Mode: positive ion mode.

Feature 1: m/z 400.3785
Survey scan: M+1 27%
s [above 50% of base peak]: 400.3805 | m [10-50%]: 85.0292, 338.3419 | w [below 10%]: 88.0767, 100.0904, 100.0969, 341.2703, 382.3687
Composition C24H50NO3+; not identified further. Eluted at 114 s. Collision energy 25.

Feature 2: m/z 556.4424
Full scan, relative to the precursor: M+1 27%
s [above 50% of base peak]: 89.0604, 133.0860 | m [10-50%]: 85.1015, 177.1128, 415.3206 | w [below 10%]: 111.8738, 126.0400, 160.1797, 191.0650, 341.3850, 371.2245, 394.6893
[M+NH4]+ of C28H58O9; probably Octaethylene glycol monododecyl ether, CCCCCCCCCCCCOCCOCCOCCOCCOCCOCCOCCOCCO or a near isomer. Class: Organooxygen compounds. Eluted at 113 s. Collision energy 25.
Peak formulas, by exact mass: 177.1128 C8H17O4+; 133.0860 C6H13O3+; 89.0604 C4H9O2+; 85.1015 C6H13+
Ranked candidates for C28H58O9 [M+NH4]+: Octaethylene glycol monododecyl ether, CCCCCCCCCCCCOCCOCCOCCOCCOCCOCCOCCOCCO, p=0.72; something else, p=0.28

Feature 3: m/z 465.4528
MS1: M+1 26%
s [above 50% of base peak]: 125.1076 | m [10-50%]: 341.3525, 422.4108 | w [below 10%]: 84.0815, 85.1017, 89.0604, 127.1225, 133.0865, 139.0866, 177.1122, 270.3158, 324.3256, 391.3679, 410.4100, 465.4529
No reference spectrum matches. Tentative formulas, best first: C28H57N4O+, score 0.47. By mass alone: 125.1076 C7H13N2+, 89.0604 C4H9O2+, 84.0815 C5H10N+. Eluted at 111 s. Collision energy 25.

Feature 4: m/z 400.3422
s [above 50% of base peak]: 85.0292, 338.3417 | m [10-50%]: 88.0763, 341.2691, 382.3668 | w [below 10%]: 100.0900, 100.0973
Composition C23H46NO4+; not identified further. The spectrum may be mixed. Eluted at 112 s. Collision energy 25.

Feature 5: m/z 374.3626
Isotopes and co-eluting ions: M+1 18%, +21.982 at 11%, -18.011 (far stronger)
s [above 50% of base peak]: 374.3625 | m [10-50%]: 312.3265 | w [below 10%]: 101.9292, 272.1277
Composition C22H48NO3+; not identified further. This scan alone may not settle the call. Eluted at 109 s. Collision energy 25.

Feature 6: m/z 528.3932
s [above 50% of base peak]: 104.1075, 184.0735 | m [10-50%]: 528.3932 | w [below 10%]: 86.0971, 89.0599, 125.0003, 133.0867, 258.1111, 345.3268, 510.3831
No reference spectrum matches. No confident formula. By mass alone: 104.1075 C5H14NO+, 86.0971 C5H12N+. Possible markers: 104.1075 (choline). Eluted at 107 s. Collision energy 25.

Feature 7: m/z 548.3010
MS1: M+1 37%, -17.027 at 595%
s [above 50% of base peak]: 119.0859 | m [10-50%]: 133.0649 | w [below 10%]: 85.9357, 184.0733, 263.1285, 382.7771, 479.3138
Tentative composition C33H42NO6+. Eluted at 106 s. Collision energy 25.
Peak formulas, by exact mass: 263.1285 C15H19O4+; 133.0649 C9H9O+; 119.0859 C9H11+

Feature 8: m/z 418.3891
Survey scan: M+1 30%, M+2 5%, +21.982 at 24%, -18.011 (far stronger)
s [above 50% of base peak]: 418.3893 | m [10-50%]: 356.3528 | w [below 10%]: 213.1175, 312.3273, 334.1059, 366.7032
Tentative composition C24H52NO4+. Eluted at 105 s. Collision energy 25.

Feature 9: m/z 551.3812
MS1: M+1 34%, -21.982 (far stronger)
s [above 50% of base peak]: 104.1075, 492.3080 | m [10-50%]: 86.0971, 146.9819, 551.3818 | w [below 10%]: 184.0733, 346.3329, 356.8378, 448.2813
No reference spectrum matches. No confident formula. By mass alone: 104.1075 C5H14NO+, 86.0971 C5H12N+. Possible markers: 104.1075 (choline). Eluted at 106 s. Collision energy 25.

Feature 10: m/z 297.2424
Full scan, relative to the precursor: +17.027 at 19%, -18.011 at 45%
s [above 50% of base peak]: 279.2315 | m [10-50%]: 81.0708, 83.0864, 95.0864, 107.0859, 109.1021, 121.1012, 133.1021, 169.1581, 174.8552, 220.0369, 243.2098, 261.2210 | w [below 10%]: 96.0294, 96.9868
Composition C18H33O3+; not identified further. This ion alone may not settle the call. Eluted at 105 s. Collision energy 25.

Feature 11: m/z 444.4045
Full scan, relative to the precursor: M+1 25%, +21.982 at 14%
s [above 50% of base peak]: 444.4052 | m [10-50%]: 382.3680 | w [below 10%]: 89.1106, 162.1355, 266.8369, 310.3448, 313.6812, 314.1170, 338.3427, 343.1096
Composition C26H54NO4+; not identified further. This scan alone may not settle the call. Eluted at 111 s. Collision energy 25.

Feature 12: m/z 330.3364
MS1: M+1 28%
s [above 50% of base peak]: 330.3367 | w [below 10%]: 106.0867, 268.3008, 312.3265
Composition C20H44NO2+; not identified further. Eluted at 110 s. Collision energy 25.
Peak formulas, by exact mass: 330.3367 precursor; 268.3008 C18H38N+; 106.0867 C4H12NO2+

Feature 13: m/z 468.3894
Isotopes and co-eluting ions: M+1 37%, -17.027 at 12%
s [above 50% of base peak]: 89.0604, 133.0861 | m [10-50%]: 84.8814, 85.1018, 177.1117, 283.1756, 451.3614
C24H54NO7+; most likely C24H50O7 as [M+NH4]+. No structure assigned. Class: Organooxygen compounds. Eluted at 111 s. Collision energy 25.
Peak formulas, by exact mass: 283.1756 C12H27O7+; 85.1018 C6H13+
Ranked candidates for C24H50O7 [M+NH4]+: Hexaethylene glycol monododecyl ether, CCCCCCCCCCCCOCCOCCOCCOCCOCCOCCO, p=0.32; CCCCCCCCCCC(C)OCCOCCOCCOCCOCCOCCO (in silico), p=0.05; something else, p=0.63

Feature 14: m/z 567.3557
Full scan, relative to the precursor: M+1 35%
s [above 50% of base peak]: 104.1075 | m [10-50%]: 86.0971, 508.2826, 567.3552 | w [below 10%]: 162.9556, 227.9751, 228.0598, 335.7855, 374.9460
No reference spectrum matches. No confident formula. By mass alone: 104.1075 C5H14NO+, 86.0971 C5H12N+. Possible markers: 104.1075 (choline). Eluted at 107 s. Collision energy 25.

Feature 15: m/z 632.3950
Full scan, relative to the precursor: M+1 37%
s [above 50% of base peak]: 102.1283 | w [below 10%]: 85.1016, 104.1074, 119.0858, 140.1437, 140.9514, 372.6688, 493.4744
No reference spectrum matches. Tentative formulas, best first: C39H54NO6+, score 0.85. Under C39H54NO6+: fragments: 140.1437 C9H18N+, 119.0858 C9H11+, 102.1283 C6H16N+. Eluted at 107 s. Collision energy 25.

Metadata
Organism or sample type: Homo sapiens
Mass spectrometer: Thermo Q Exactive Orbitrap
Genotype: STBD1 knockdown (shSTBD1)
Extract: methanol-chloroform lipid extraction
Method: positive ion mode
Material: renal cancer cells
Strain: RCC4
Medium: DMEM with 10% fetal bovine serum
Study: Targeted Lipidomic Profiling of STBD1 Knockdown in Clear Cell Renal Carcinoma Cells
